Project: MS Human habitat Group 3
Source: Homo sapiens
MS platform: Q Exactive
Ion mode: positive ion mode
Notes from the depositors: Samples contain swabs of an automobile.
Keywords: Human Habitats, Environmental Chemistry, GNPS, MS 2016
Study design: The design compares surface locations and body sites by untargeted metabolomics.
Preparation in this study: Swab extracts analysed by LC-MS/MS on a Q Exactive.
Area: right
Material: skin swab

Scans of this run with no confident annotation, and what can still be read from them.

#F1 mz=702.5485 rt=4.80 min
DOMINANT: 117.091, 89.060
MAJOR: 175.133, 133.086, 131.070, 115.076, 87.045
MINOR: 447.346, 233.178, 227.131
Low-mass fragments fit 117.091 C6H13O2+, 115.076 C6H11O2+, 89.060 C4H9O2+, 87.045 C4H7O2+. Ranked ion formulas (unconfirmed): C39H76NO9+ (score 0.21, explains 90%).

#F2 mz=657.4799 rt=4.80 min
DOMINANT: 117.091 [C6H13O2+]
MAJOR: 175.133 [C9H19O3+], 115.076 [C6H11O2+], 89.060 [C4H9O2+ (piece *COC(C)CO)]
MINOR: 447.347, 233.175 [C12H25O4+], 227.127 [C12H19O4+], 133.086, 118.095, 99.081 [C6H11O+]
Likely PPG (11), CC(O)COC(C)COC(C)COC(C)COC(C)COC(C)COC(C)COC(C)COC(C)COC(C)COC(C)CO (C33H68O12, [M+H]+). Class: Organooxygen compounds. This scan alone may not settle the call.
Ranked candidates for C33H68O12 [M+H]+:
PPG (11), CC(O)COC(C)COC(C)COC(C)COC(C)COC(C)COC(C)COC(C)COC(C)COC(C)COC(C)CO, p=0.77
something else, p=0.23

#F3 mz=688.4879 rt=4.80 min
DOMINANT: 131.070 [C6H11O3+]
MAJOR: 117.091 [C6H13O2+], 89.060 [C4H9O2+]
MINOR: 189.112 [C9H17O4+], 175.133 [C9H19O3+], 133.086, 132.074, 115.076 [C6H11O2+], 103.076 [C5H11O2+], 87.045 [C4H7O2+]
Best ion formula, uncertain: C33H70NO13+. This scan alone may not settle the call.
Ranked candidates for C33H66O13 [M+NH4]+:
CC(O)COC(C)COC(C)COC(C)COC(C)COC(C)COC(C)COC(C)COC(C)COC(C)COC(C)C(=O)O (in silico), p=0.08
CC(O)COC(C)COC(C)COC(C)COC(C)COC(C)COC(C)COC(C)COC(C)COC(C)COCCC(=O)O, p=0.04
something else, p=0.88

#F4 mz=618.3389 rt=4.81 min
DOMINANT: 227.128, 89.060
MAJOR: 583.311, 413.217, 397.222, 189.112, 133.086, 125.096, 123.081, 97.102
Low-mass fragments fit 97.102 C7H13+, 89.060 C4H9O2+.

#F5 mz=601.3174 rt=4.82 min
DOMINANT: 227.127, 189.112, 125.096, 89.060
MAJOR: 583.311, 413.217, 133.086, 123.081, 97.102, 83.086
Low-mass fragments fit 97.102 C7H13+, 89.060 C4H9O2+, 83.086 C6H11+.

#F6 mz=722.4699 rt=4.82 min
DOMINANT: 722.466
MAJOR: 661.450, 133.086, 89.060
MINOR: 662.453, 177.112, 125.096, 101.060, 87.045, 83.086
Low-mass fragments fit 125.096 C8H13O+, 101.060 C5H9O2+, 89.060 C4H9O2+, 87.045 C4H7O2+, 83.086 C6H11+.

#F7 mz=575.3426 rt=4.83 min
DOMINANT: 227.128 [C12H19O4+], 189.112 [C9H17O4+], 125.096 [C8H13O+], 97.102 [C7H13+]
MAJOR: 539.321 [C29H47O9+], 415.232 [C21H35O8+], 387.237 [C20H35O7+], 369.227 [C20H33O6+], 245.138 [C12H21O5+], 171.101 [C9H15O3+]
Best ion formula, uncertain: C29H51O11+.

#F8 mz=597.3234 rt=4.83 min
DOMINANT: 597.324 [C29H50NaO11+ precursor]
MAJOR: 409.219 [C20H34NaO7+], 89.060 [C4H9O2+]
MINOR: 437.214 [C21H34NaO8+], 227.131, 211.094 [C9H16NaO4+], 133.086, 125.096 [C8H13O+], 97.102 [C7H13+], 87.045 [C4H7O2+]
Best ion formula, uncertain: C29H50NaO11+.

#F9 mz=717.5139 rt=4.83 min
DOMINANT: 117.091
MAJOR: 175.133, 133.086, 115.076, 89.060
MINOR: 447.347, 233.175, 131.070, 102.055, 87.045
Low-mass fragments fit 117.091 C6H13O2+, 115.076 C6H11O2+, 102.055 C4H8NO2+, 89.060 C4H9O2+, 87.045 C4H7O2+.

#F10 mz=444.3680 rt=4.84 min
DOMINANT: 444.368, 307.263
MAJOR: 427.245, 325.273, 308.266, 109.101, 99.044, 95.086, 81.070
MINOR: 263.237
Low-mass fragments fit 109.101 C8H13+, 99.044 C5H7O2+, 95.086 C7H11+, 81.070 C6H9+. Ranked ion formulas (unconfirmed): C25H50NO5+ (score 0.33, explains 66%).

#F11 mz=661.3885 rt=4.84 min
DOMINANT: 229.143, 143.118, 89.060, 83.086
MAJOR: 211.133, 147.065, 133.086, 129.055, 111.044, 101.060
Low-mass fragments fit 111.044 C6H7O2+, 101.060 C5H9O2+, 89.060 C4H9O2+, 83.086 C6H11+.

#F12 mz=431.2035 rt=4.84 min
DOMINANT: 133.065 [C9H9O+]
MAJOR: 135.080 [C9H11O+], 119.086 [C9H11+]
MINOR: 151.075 [C9H11O2+], 134.068, 129.055 [C6H9O3+], 107.086 [C8H11+]
TRACE: 279.123, 147.065, 111.044
Best ion formula, uncertain: C24H31O7+.

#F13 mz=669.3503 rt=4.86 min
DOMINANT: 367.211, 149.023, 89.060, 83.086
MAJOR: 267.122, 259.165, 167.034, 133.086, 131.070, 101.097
Low-mass fragments fit 101.097 C6H13O+, 89.060 C4H9O2+, 83.086 C6H11+.

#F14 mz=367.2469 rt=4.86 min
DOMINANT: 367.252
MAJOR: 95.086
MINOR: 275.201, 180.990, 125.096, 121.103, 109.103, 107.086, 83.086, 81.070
Low-mass fragments fit 125.096 C8H13O+, 107.086 C8H11+, 95.086 C7H11+, 83.086 C6H11+, 81.070 C6H9+.

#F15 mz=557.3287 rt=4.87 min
DOMINANT: 89.060 [C4H9O2+]
MAJOR: 227.131, 189.112 [C9H17O4+], 133.086, 125.096 [C8H13O+], 115.076 [C6H11O2+], 101.060 [C5H9O2+], 97.102 [C7H13+], 87.045 [C4H7O2+], 83.086 [C6H11+]
Best ion formula, uncertain: C29H49O10+. This ion alone may not settle the call.
